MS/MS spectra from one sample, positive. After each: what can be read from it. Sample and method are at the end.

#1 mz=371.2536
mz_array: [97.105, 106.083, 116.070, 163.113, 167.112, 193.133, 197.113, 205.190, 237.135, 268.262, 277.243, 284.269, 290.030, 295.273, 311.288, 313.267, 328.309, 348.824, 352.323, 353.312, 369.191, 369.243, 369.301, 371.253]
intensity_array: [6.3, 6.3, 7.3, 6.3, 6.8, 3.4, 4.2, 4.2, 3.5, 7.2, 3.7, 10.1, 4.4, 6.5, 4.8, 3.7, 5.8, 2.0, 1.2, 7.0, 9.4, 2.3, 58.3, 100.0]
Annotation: Best ion formula, uncertain: C22H36NaO3+. Another ion of the same compound would help confirm this. RT = 411 s

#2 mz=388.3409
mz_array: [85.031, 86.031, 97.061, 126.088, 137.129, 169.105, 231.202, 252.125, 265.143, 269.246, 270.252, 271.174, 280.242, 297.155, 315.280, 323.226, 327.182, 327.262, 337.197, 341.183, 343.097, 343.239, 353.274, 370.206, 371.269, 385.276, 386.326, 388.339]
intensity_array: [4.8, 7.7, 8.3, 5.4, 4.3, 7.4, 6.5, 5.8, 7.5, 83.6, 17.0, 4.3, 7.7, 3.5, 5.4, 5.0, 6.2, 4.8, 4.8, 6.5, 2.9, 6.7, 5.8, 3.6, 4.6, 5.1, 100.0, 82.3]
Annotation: Best ion formula, uncertain: C22H46NO4+. RT = 358 s

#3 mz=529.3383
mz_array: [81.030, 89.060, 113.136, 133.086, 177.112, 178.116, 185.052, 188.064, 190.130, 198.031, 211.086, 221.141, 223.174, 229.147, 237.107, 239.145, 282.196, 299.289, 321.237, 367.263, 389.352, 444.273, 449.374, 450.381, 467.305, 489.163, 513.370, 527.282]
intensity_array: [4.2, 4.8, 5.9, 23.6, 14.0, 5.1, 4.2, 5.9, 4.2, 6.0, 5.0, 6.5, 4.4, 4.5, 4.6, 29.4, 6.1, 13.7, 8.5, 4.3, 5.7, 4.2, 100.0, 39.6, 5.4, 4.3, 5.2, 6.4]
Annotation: Best ion formula, uncertain: C25H53O9S+. A better scan would help confirm this. Some main peaks are unassigned, so the spectrum may be mixed. RT = 456 s

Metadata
Organism: Homo sapiens
Acquired on: maXis
Preparation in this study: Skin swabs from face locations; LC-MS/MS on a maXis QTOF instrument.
Treatment: no cleanser (washout, water only)
Material: facial skin swab
Time: end of washout, week 4
Title: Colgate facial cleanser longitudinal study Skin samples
